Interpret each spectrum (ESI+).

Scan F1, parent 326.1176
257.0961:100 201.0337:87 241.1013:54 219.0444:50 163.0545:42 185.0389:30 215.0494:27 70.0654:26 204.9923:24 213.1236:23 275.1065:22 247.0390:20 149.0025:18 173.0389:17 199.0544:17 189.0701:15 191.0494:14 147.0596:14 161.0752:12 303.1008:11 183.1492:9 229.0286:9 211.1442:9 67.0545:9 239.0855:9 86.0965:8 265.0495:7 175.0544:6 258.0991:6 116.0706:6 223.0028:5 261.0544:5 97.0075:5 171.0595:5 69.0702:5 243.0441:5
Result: Tentative formulas, best first: C22H16NO2+ 0.56; C19H17FNO3+ 0.27. Assuming C22H16NO2+: main product ions: 257.0961 C19H13O+, 241.1013 C19H13+, 239.0855 C19H11+, 189.0701 C15H9+, 163.0545 C13H7+, 67.0545 C5H7+. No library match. Retention time: 1.1 min.

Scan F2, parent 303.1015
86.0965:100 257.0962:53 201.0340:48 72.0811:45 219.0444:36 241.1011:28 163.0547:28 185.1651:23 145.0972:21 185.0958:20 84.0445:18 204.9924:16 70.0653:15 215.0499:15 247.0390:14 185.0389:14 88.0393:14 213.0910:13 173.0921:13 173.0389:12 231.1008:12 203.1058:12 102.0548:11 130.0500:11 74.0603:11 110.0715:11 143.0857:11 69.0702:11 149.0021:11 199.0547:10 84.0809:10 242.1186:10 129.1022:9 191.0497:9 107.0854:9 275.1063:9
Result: Losses from the precursor: CH2O2 to 257.0962, C4H8 to 247.0390. Low-mass fragments fit 173.0921 C7H13N2O3+, 130.0500 C5H8NO3+, 107.0854 C8H11+, 102.0548 C4H8NO2+, 88.0393 C3H6NO2+, 86.0965 C5H12N+, 84.0809 C5H10N+, 84.0445 C4H6NO+, 74.0603 C3H8NO+, 72.0811 C4H10N+, 70.0653 C4H8N+, 69.0702 C5H9+. Commonly read as 86.0965 (leucine or isoleucine immonium), 84.0445 (glutamate or glutamine fragment), 70.0653 (proline immonium), though other structures fit. Tentative formulas, best first: C12H19N2O5S+ 0.14; C13H21ClN2O2P+ 0.09. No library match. Retention time: 1.2 min.

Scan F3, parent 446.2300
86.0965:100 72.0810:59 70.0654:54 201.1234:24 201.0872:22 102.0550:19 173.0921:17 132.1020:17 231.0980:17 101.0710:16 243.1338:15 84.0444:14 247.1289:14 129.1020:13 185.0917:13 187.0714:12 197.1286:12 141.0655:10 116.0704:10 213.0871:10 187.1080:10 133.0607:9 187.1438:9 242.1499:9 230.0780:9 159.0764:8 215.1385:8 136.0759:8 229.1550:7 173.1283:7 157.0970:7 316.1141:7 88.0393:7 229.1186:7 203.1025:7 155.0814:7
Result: Low-mass fragments fit 173.0921 C7H13N2O3+, 159.0764 C6H11N2O3+, 141.0655 C6H9N2O2+, 136.0759 C8H10NO+, 116.0704 C5H10NO2+, 102.0550 C4H8NO2+, 101.0710 C4H9N2O+, 88.0393 C3H6NO2+, 86.0965 C5H12N+, 84.0444 C4H6NO+, 72.0810 C4H10N+, 70.0654 C4H8N+. Commonly read as 86.0965 (leucine or isoleucine immonium), 70.0654 (proline immonium), though other structures fit. No formula scored well. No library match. Retention time: 1.2 min.

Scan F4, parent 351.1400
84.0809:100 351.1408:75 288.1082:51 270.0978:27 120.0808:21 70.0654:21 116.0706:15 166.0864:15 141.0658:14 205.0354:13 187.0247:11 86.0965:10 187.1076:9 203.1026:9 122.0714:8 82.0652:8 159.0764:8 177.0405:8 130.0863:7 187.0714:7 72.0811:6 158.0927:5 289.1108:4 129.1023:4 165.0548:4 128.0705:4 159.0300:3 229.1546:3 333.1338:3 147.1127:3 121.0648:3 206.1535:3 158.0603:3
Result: Low-mass fragments fit 159.0764 C6H11N2O3+, 141.0658 C6H9N2O2+, 120.0808 C8H10N+, 116.0706 C5H10NO2+, 86.0965 C5H12N+, 84.0809 C5H10N+, 82.0652 C5H8N+, 72.0811 C4H10N+, 70.0654 C4H8N+. Commonly read as 120.0808 (phenylalanine immonium), 84.0809 (lysine or pipecolate immonium), 70.0654 (proline immonium), though other structures fit. Tentative formulas, best first: C14H19N6O5+ 0.09. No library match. Retention time: 1.4 min.

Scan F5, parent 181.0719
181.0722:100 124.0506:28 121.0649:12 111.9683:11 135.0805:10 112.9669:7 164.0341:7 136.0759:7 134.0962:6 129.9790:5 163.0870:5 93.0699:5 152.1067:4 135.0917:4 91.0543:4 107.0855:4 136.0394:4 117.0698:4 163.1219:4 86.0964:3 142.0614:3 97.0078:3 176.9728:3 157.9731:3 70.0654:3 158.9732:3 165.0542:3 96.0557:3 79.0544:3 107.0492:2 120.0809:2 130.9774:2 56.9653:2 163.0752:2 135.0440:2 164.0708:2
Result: [M+H]+ of C7H8N4O2; best candidate, uncertain: Theophylline, Cn1c(=O)c2[nH]cnc2n(C)c1=O. Retention time: 1.0 min.

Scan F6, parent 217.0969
158.0602:100[C10H8NO+ (C2H5NO lost)] 146.0600:12[C9H8NO+ (C3H5NO lost)] 130.0652:12[C9H8N+ (C3H5NO2 lost)] 217.0973:9[precursor] 175.0867:7[C10H11N2O+ (C2H2O lost)] 158.1177:6 159.0637:5 157.0761:4[C10H9N2+ (C2H4O2 lost)] 200.1281:4 58.0656:4[C3H8N+] 140.1069:4 69.0702:4 125.0026:3
Result: Likely formula C12H12N2O2 ([M+H]+, ion C12H13N2O2+). (p = 0.83). Retention time: 1.0 min.

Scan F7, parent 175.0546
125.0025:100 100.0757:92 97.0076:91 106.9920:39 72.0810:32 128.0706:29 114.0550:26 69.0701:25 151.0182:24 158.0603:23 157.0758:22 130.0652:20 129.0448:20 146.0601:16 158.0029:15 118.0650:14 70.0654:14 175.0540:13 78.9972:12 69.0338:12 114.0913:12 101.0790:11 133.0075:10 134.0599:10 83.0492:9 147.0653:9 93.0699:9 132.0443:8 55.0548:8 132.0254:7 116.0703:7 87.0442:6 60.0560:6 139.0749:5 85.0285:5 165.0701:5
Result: Losses from the precursor: C3H6 to 133.0075, C5H8 to 106.9920, C6H6 to 97.0076. Low-mass fragments fit 116.0703 C5H10NO2+, 114.0550 C5H8NO2+, 87.0442 C4H7O2+, 85.0285 C4H5O2+, 83.0492 C5H7O+, 72.0810 C4H10N+, 70.0654 C4H8N+, 69.0701 C5H9+, 69.0338 C4H5O+, 55.0548 C4H7+. No formula scored well. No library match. Retention time: 1.0 min.

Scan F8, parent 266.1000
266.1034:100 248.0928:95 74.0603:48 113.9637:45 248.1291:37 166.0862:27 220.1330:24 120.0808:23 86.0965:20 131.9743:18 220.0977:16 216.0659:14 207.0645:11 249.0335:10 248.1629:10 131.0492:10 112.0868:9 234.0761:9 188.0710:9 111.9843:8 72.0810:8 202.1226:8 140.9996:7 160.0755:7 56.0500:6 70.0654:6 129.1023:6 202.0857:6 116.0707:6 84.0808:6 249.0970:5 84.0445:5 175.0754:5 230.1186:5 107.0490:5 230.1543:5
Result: Low-mass fragments fit 120.0808 C8H10N+, 116.0707 C5H10NO2+, 112.0868 C5H10N3+, 86.0965 C5H12N+, 84.0808 C5H10N+, 84.0445 C4H6NO+, 74.0603 C3H8NO+, 72.0810 C4H10N+, 70.0654 C4H8N+, 56.0500 C3H6N+. Commonly read as 120.0808 (phenylalanine immonium), 86.0965 (leucine or isoleucine immonium), though other structures fit. No formula scored well. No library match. Retention time: 1.1 min.

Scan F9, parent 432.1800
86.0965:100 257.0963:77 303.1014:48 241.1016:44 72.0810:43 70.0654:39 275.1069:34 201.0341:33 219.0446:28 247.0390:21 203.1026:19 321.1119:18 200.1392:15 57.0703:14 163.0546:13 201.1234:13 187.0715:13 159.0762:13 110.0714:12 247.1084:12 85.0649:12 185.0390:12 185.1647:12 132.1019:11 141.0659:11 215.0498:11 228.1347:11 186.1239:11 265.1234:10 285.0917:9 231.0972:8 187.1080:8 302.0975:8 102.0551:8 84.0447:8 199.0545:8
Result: Tentative formulas, best first: C18H30N3O7S+ 0.72. If right, neutral C18H29N3O7S, [M+H]+. Assuming C18H30N3O7S+: assigned ions: 321.1119 C12H21N2O6S+, 303.1014 C12H19N2O5S+, 285.0917 C12H17N2O4S+, 275.1069 C11H19N2O4S+, 257.0963 C11H17N2O3S+, 247.1084 C13H15N2O3+, 247.0390 C8H11N2O5S+, 241.1016 C11H17N2O2S+, 231.0972 C9H15N2O5+, 228.1347 C10H18N3O3+, 203.1026 C8H15N2O4+, 201.1234 C9H17N2O3+, 200.1392 C9H18N3O2+, 187.1080 C8H15N2O3+, 187.0715 C7H11N2O4+, 186.1239 C8H16N3O2+, 185.1647 C10H21N2O+, 159.0762 C6H11N2O3+, 141.0659 C6H9N2O2+, 132.1019 C6H14NO2+, 110.0714 C5H8N3+, 102.0551 C4H8NO2+, 86.0965 C5H12N+, 85.0649 C5H9O+, 84.0447 C4H6NO+, 72.0810 C4H10N+, 70.0654 C4H8N+, 57.0703 C4H9+. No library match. Retention time: 1.2 min.

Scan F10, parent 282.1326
118.0863:100[C5H12NO2+] 72.0811:74[C4H10N+] 165.0548:60[C9H9O3+] 137.0598:47[C8H9O2+] 120.0809:19[C8H10N+] 166.0862:15[C9H12NO2+] 138.0662:14 195.0753:9 88.0394:8[C3H6NO2+] 175.0871:5 200.0706:5[C12H10NO2+ (C2H10O3 lost)] 282.1338:5[precursor] 86.0966:4[C5H12N+] 264.1220:4 235.1086:4 246.0757:3 121.0840:3 167.0900:3
Result: Likely formula C14H19NO5 ([M+H]+, ion C14H20NO5+). Likely class: Carboxylic acids and derivatives. (p = 0.89). Retention time: 1.1 min.

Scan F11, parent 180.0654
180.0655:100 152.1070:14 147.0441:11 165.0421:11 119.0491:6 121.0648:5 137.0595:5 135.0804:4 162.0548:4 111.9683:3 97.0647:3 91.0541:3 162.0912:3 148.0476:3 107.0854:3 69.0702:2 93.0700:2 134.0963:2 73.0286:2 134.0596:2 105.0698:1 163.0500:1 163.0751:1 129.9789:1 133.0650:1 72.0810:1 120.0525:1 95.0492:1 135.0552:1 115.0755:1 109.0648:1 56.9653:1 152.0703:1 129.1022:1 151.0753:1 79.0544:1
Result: Likely formula C9H9NO3 ([M+H]+, ion C9H10NO3+). Retention time: 1.3 min.

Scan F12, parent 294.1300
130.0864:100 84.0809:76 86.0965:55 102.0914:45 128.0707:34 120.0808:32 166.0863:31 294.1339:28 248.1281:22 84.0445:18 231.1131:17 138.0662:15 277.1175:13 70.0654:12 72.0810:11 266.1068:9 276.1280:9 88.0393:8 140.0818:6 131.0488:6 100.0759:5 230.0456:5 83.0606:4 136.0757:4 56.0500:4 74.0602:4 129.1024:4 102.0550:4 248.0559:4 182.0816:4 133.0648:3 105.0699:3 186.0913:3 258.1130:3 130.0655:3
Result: Tentative formulas, best first: C10H20N3O7+ 0.50; C11H24N3O2S2+ 0.13. If right, neutral C10H19N3O7, [M+H]+. Assuming C10H20N3O7+: main product ions: 166.0863 C9H12NO2+, 140.0818 C6H10N3O+, 138.0662 C6H8N3O+, 136.0757 C8H10NO+, 131.0488 C9H7O+, 130.0864 C6H12NO2+, 129.1024 C6H13N2O+, 128.0707 C6H10NO2+, 120.0808 C8H10N+, 102.0914 C5H12NO+, 102.0550 C4H8NO2+, 100.0759 C5H10NO+, 88.0393 C3H6NO2+, 86.0965 C5H12N+, 84.0809 C5H10N+, 84.0445 C4H6NO+, 83.0606 C4H7N2+, 74.0602 C3H8NO+, 72.0810 C4H10N+, 70.0654 C4H8N+, 56.0500 C3H6N+. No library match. Retention time: 1.1 min.

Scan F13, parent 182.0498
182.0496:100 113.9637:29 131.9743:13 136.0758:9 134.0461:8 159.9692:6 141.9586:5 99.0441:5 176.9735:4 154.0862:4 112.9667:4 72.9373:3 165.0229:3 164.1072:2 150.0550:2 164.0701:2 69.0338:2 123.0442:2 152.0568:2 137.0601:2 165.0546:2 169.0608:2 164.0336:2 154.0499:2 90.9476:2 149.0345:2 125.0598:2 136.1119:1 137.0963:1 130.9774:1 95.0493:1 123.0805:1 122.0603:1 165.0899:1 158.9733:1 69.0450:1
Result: Likely iron adduct ion: FeC7H14N2+. A better scan would help confirm this. (p = 0.72). Retention time: 0.8 min.

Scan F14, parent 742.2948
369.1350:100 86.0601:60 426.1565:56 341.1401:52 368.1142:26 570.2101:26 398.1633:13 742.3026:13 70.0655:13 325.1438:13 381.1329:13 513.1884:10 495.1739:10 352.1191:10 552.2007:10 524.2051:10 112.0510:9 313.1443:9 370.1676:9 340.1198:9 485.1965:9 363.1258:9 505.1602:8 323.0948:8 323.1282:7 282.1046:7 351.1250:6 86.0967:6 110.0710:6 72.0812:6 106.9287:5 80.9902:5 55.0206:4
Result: Low-mass fragments fit 110.0710 C5H8N3+, 86.0967 C5H12N+, 86.0601 C4H8NO+, 72.0812 C4H10N+, 70.0655 C4H8N+. No formula scored well. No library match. Retention time: 1.3 min.

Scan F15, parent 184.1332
138.1277:100[C9H16N+ (CH2O2 lost)] 184.1332:65[precursor] 169.0972:20 95.0855:8[C7H11+ (C3H7NO2 lost)] 70.0654:8[C4H8N+] 170.1007:5 113.9637:4 157.0430:4 139.1314:3 139.1228:3 151.0502:3
Result: Likely formula C10H17NO2 ([M+H]+, ion C10H18NO2+). Likely class: Carboxylic acids and derivatives. (p = 0.82). Retention time: 1.2 min.

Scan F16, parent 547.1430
81.0337:100[C5H5O+] 225.0871:33[C10H13N2O4+] 127.0502:27[C5H7N2O2+] 86.0965:13[C5H12N+] 116.0706:9[C5H10NO2+] 207.0764:9[C10H11N2O3+] 70.0655:8[C4H8N+] 229.1546:7[C11H21N2O3+] 69.0339:6[C4H5O+] 72.0811:6[C4H10N+] 99.0442:5[C5H7O2+] 110.0715:4[C5H8N3+] 161.0598:4
Result: [M+H]+ of C20H27N4O12P; best candidate, uncertain: Cc1cn(C2CC(O)C(COP(=O)(O)OC3CC(n4cc(C)c(=O)[nH]c4=O)OC3CO)O2)c(=O)[nH]c1=O. (p = 0.53). Retention time: 1.1 min.

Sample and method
Source given for the study: environmental samples
Instrument: Q Exactive
Preparation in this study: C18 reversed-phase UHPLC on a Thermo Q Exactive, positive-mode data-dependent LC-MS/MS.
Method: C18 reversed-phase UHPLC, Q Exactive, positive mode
Data set: EMP 500 Metabolomics
Repository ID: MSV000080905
